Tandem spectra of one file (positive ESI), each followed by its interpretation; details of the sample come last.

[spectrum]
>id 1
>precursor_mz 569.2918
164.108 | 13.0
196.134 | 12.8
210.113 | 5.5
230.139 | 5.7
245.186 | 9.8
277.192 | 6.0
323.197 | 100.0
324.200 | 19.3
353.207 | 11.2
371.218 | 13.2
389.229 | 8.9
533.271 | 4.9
Candidate ion formulas, none certain: C24H45N2O13+ 0.17. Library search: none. tR 139 s.

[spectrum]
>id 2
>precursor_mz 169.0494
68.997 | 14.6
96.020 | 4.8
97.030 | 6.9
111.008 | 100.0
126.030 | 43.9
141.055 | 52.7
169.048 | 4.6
Mass differences fit CO to 141.055. Tentatively 2,6-Dimethoxyquinone, COC1=CC(=O)C=C(OC)C1=O (C8H8O4, [M+H]+). Likely class: Organooxygen compounds. tR 105 s.
Structure candidates for C8H8O4 [M+H]+, most likely first: 2,6-Dimethoxyquinone, COC1=CC(=O)C=C(OC)C1=O, p=59% | 2,5-Dimethoxy-1,4-benzoquinone, COC1=CC(=O)C(OC)=CC1=O, p=14% | 4,5-dimethoxycyclohexa-3,5-diene-1,2-dione, COC1=CC(=O)C(=O)C=C1OC, p=5% | 3,5-dimethoxycyclohexa-3,5-diene-1,2-dione, COC1=CC(=O)C(=O)C(OC)=C1, p=4% | none of these, p=18%

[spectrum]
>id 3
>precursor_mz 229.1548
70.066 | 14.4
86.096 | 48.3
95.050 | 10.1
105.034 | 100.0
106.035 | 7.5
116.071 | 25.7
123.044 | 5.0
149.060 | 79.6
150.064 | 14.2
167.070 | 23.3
Ion formula probably C11H21N2O3+. Likely class: Carboxylic acids and derivatives. tR 48 s.

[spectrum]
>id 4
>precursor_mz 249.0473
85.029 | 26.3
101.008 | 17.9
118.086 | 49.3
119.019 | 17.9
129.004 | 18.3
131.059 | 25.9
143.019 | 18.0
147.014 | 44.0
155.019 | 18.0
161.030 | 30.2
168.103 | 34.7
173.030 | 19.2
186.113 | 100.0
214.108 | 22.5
By mass alone: 85.029 C4H5O2+. No confident formula. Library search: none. tR 20 s.

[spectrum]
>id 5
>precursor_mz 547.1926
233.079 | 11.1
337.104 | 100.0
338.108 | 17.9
Candidate ion formulas, none certain: C26H31N2O11+ 0.11. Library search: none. tR 117 s.

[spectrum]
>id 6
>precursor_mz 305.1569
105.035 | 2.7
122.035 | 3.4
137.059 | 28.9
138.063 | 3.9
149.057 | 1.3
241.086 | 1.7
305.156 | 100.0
[M+Na]+ of C12H26O7, probably Hexaethylene glycol, OCCOCCOCCOCCOCCOCCO. Another ion of the same compound would help confirm this. tR 126 s.

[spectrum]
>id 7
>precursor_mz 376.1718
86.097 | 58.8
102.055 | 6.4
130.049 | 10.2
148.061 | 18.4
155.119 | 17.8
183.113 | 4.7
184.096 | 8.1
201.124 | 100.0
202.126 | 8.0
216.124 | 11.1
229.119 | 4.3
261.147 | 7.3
Main product ions: 216.124 C10H18NO4+, 201.124 C9H17N2O3+, 155.119 C8H15N2O+, 148.061 C5H10NO4+, 130.049 C5H8NO3+, 86.097 C5H12N+. [M+H]+ of C15H25N3O8; a weak lead is Asp-Leu-Glu, CC(C)CC(NC(=O)C(N)CC(=O)O)C(=O)NC(CCC(=O)O)C(=O)O or something close to it. tR 41 s.
Structure candidates for C15H25N3O8 [M+H]+, most likely first: Asp-Ile-Glu, CCC(C)C(NC(=O)C(N)CC(=O)O)C(=O)NC(CCC(=O)O)C(=O)O, p=11% | Asp-Leu-Glu, CC(C)CC(NC(=O)C(N)CC(=O)O)C(=O)NC(CCC(=O)O)C(=O)O, p=9% | CC(C)CC(NC(=O)CC(N)C(=O)O)C(=O)NC(CCC(=O)O)C(=O)O (in silico), p=4% | none of these, p=76%

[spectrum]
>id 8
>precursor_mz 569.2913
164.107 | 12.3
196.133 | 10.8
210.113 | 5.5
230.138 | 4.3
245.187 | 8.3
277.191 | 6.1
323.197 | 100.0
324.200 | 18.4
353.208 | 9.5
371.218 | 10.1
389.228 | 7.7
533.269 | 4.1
Candidate ion formulas, none certain: C24H45N2O13+ 0.17. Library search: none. tR 137 s.

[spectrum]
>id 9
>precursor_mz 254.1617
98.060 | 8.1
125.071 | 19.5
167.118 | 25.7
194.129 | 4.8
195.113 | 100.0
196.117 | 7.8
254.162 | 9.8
[M+H]+ of C11H19N5O2; a weak lead is Verpacamide A, NC(N)=NCCCC1NC(=O)C2CCCN2C1=O or something close to it. Likely class: Carboxylic acids and derivatives. tR 25 s.
Structure candidates for C11H19N5O2 [M+H]+, most likely first: Verpacamide A, NC(N)=NCCCC1NC(=O)C2CCCN2C1=O, p=68% | none of these, p=32%

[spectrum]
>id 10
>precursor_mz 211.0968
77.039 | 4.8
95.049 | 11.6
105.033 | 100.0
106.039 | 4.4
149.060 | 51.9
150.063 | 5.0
Fragment formulas: 149.060 C9H9O2+, 105.033 C7H5O+, 95.049 C6H7O+, 77.039 C6H5+. [M+H]+ of C11H14O4, probably 2-(2-Hydroxyethoxy)ethyl benzoate, O=C(OCCOCCO)c1ccccc1. Likely class: Benzene and substituted derivatives. tR 66 s.
Structure candidates for C11H14O4 [M+H]+, most likely first: 2-(2-Hydroxyethoxy)ethyl benzoate, O=C(OCCOCCO)c1ccccc1, p=75% | none of these, p=25%

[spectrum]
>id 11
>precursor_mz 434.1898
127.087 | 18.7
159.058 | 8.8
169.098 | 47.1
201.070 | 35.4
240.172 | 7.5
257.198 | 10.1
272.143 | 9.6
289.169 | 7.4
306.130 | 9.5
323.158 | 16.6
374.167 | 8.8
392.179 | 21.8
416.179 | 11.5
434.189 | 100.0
Mass differences fit H2O to 416.179, C2H2O to 392.179, C2H4O2 to 374.167. Likely formula C17H31N5O4S2 ([M+H]+, ion C17H32N5O4S2+). This scan alone may not settle the call. tR 27 s.

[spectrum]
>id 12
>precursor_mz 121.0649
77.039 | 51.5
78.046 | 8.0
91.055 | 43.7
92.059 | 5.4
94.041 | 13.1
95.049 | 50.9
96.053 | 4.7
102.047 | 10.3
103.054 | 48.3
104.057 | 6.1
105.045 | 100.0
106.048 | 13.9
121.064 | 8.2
Mass differences fit H2O to 103.054, CH2O to 91.055. Fragment formulas: 103.054 C8H7+, 95.049 C6H7O+, 91.055 C7H7+, 77.039 C6H5+. Ion formula C8H9O+; adduct and structure open. tR 22 s.

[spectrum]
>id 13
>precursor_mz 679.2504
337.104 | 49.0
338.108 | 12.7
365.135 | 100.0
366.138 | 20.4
Candidate ion formulas, none certain: C29H43O18+ 0.08. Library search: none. tR 109 s.

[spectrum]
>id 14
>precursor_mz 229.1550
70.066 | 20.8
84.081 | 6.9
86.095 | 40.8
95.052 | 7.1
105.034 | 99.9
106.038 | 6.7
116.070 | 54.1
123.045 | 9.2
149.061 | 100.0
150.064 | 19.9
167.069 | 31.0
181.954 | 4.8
Peaks explained: 116.070 C5H10NO2+, 105.034 C7H5O+, 86.095 C5H12N+. Ion formula probably C11H21N2O3+. Likely class: Carboxylic acids and derivatives. tR 50 s.

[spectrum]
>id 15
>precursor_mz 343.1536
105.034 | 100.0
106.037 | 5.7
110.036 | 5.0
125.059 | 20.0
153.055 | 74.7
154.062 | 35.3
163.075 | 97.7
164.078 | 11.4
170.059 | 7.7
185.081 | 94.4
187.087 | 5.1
Main product ions: 185.081 C9H13O4+, 163.075 C10H11O2+, 153.055 C8H9O3+, 125.059 C7H9O2+, 105.034 C7H5O+. [M+H]+ of C20H22O5; probably Di(propylene glycol) dibenzoate, CC(COCC(C)OC(=O)c1ccccc1)OC(=O)c1ccccc1 or a near isomer. Likely class: Benzene and substituted derivatives. tR 135 s.
Structure candidates for C20H22O5 [M+H]+, most likely first: Di(propylene glycol) dibenzoate, CC(COCC(C)OC(=O)c1ccccc1)OC(=O)c1ccccc1, p=39% | 2-(2-benzoyloxypropoxy)propyl benzoate, CC(COC(=O)c1ccccc1)OCC(C)OC(=O)c1ccccc1, p=17% | 3-(3-benzoyloxypropoxy)propyl benzoate, O=C(OCCCOCCCOC(=O)c1ccccc1)c1ccccc1, p=9% | 2-(1-benzoyloxypropan-2-yloxy)propyl benzoate, CC(COC(=O)c1ccccc1)OC(C)COC(=O)c1ccccc1, p=4% | none of these, p=31%

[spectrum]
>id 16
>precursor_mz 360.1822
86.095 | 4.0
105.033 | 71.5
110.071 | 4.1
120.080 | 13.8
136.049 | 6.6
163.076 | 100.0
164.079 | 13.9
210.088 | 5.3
Tentatively Di(propylene glycol) dibenzoate, CC(COCC(C)OC(=O)c1ccccc1)OC(=O)c1ccccc1 (C20H22O5, [M+NH4]+). tR 37 s.
Structure candidates for C20H22O5 [M+NH4]+, most likely first: Di(propylene glycol) dibenzoate, CC(COCC(C)OC(=O)c1ccccc1)OC(=O)c1ccccc1, p=61% | 2-(2-benzoyloxypropoxy)propyl benzoate, CC(COC(=O)c1ccccc1)OCC(C)OC(=O)c1ccccc1, p=14% | 2-(1-benzoyloxypropan-2-yloxy)propyl benzoate, CC(COC(=O)c1ccccc1)OC(C)COC(=O)c1ccccc1, p=6% | 3-(3-benzoyloxypropoxy)propyl benzoate, O=C(OCCCOCCCOC(=O)c1ccccc1)c1ccccc1, p=4% | none of these, p=15%

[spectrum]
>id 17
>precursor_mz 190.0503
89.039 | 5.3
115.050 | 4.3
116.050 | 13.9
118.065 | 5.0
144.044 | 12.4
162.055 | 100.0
Mass differences fit CO to 162.055, CH2O2 to 144.044, C2H2O3 to 116.050. Main product ions: 162.055 C9H8NO2+, 144.044 C9H6NO+, 118.065 C8H8N+, 116.050 C8H6N+, 89.039 C7H5+. [M+H]+ of C10H7NO3, probably Kynurenic acid, O=C(O)c1cc(=O)c2ccccc2[nH]1. Likely class: Quinolines and derivatives. tR 79 s.
Structure candidates for C10H7NO3 [M+H]+, most likely first: Kynurenic acid, O=C(O)c1cc(=O)c2ccccc2[nH]1, p=78% | 8-hydroxy-2-quinolinecarboxylic acid, O=C(O)c1ccc2cccc(O)c2n1, p=5% | none of these, p=17%

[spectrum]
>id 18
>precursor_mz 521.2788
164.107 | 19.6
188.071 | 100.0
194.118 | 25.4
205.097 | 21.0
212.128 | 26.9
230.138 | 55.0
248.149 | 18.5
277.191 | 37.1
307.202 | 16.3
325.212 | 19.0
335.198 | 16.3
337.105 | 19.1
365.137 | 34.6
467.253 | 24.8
Likely formula C22H40N4O10 ([M+H]+, ion C22H41N4O10+). This scan alone may not settle the call. tR 65 s.

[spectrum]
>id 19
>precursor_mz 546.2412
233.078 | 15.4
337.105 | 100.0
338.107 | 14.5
Candidate ion formulas, none certain: C25H42NO8P2+ 0.11. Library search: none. tR 84 s.

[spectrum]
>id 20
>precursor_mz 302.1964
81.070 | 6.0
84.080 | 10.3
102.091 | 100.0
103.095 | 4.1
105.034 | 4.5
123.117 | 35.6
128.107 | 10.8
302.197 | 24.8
Main product ions: 123.117 C9H15+, 102.091 C5H12NO+. Tentatively CC1(C)CC(OC(=O)CCC(=O)O)CC(C)(C)N1CCO (C15H27NO5, [M+H]+). tR 47 s.
Structure candidates for C15H27NO5 [M+H]+, most likely first: CC1(C)CC(OC(=O)CCC(=O)O)CC(C)(C)N1CCO, p=65% | CC1(C)CC(O)CC(C)(C)N1CCOC(=O)CCC(=O)O, p=5% | CCON1C(C)(C)CC(OC(=O)CCC(=O)O)CC1(C)C, p=4% | CC(O)N1C(C)(C)CC(OC(=O)CCC(=O)O)CC1(C)C, p=3% | none of these, p=23%

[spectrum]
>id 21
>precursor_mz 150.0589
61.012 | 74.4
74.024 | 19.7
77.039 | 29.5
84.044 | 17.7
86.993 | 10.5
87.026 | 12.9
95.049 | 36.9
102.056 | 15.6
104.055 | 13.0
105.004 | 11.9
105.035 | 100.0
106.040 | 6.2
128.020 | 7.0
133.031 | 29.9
Mass differences fit NH3 to 133.031, CH4S to 102.056. Main product ions: 133.031 C5H9O2S+, 74.024 C2H4NO2+, 61.012 C2H5S+. Ion formula C5H12NO2S+; adduct and structure open. tR 20 s.

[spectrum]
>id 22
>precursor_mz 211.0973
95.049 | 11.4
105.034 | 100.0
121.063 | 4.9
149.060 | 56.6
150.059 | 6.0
[M+H]+ of C11H14O4, probably 2-(2-Hydroxyethoxy)ethyl benzoate, O=C(OCCOCCO)c1ccccc1. tR 35 s.
Structure candidates for C11H14O4 [M+H]+, most likely first: 2-(2-Hydroxyethoxy)ethyl benzoate, O=C(OCCOCCO)c1ccccc1, p=75% | none of these, p=25%

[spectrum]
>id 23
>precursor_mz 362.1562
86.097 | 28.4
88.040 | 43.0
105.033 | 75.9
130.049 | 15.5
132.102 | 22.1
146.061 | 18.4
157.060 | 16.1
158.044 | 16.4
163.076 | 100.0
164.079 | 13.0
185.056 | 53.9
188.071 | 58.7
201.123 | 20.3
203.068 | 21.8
Ion formula probably C14H24N3O8+. tR 53 s.
Structure candidates for C14H23N3O8 [M+H]+, most likely first: Asp-Asp-Ile, CCC(C)C(NC(=O)C(CC(=O)O)NC(=O)C(N)CC(=O)O)C(=O)O, p=15% | Asp-Asp-Leu, CC(C)CC(NC(=O)C(CC(=O)O)NC(=O)C(N)CC(=O)O)C(=O)O, p=13% | none of these, p=72%

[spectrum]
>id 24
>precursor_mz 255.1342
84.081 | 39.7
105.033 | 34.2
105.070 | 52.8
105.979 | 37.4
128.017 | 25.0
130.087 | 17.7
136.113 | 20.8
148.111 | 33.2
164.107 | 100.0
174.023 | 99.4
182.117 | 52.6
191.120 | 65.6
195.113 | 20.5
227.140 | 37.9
Mass differences fit CO to 227.140, C2H4O2 to 195.113, CH2O2 + H2O to 191.120. Fragment formulas: 191.120 C11H15N2O+, 164.107 C10H14NO+, 105.070 C8H9+. Ion formula probably C12H19N2O4+. tR 42 s.

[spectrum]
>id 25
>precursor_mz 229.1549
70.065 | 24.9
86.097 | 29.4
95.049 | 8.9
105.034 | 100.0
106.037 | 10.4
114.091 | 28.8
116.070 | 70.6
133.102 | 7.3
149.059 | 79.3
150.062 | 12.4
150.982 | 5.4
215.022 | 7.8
Peaks explained: 116.070 C5H10NO2+, 114.091 C6H12NO+, 105.034 C7H5O+, 86.097 C5H12N+. Ion formula probably C11H21N2O3+. Likely class: Carboxylic acids and derivatives. tR 66 s.

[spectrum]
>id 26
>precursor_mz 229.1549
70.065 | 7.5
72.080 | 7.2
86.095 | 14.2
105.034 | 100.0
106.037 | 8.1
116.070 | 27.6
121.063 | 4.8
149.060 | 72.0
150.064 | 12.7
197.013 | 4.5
Assigned ions: 116.070 C5H10NO2+, 105.034 C7H5O+, 86.095 C5H12N+, 70.065 C4H8N+. Ion formula probably C11H21N2O3+. Likely class: Carboxylic acids and derivatives. tR 71 s.

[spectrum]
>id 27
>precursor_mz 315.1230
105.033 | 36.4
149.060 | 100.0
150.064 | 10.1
Tentatively Diethylene glycol dibenzoate, O=C(OCCOCCOC(=O)c1ccccc1)c1ccccc1 (C18H18O5, [M+H]+). tR 127 s.
Structure candidates for C18H18O5 [M+H]+, most likely first: Diethylene glycol dibenzoate, O=C(OCCOCCOC(=O)c1ccccc1)c1ccccc1, p=56% | none of these, p=44%

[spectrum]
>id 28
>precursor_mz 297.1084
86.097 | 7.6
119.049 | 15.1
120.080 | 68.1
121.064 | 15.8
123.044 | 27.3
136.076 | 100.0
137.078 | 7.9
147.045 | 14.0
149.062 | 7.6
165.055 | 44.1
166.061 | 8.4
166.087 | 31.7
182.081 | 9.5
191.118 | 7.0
Likely formula C13H16N2O6 ([M+H]+, ion C13H17N2O6+). tR 31 s.
Structure candidates for C13H16N2O6 [M+H]+, most likely first: NC(CC(=O)NC(Cc1ccc(O)cc1)C(=O)O)C(=O)O, p=6% | Aspartyltyrosine, NC(CC(=O)O)C(=O)NC(Cc1ccc(O)cc1)C(=O)O, p=6% | none of these, p=88%

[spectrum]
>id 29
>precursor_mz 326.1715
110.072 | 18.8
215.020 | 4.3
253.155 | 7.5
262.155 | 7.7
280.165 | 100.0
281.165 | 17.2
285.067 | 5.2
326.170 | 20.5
Mass differences fit CH2O2 to 280.165. Likely formula C15H23N3O5 ([M+H]+, ion C15H24N3O5+). Likely class: Carboxylic acids and derivatives. tR 117 s.
Structure candidates for C15H23N3O5 [M+H]+, most likely first: O=C(O)CCCCCCCC(=O)NC(Cc1cnc[nH]1)C(=O)O (in silico), p=20% | none of these, p=80%

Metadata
Organism: Homo sapiens
Mass spectrometer: maXis
Preparation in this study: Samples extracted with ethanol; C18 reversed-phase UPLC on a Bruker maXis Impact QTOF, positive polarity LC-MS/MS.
Method: C18 RP-UPLC maXis Impact positive mode
Clinical group: healthy late preterm infant
Material: feces
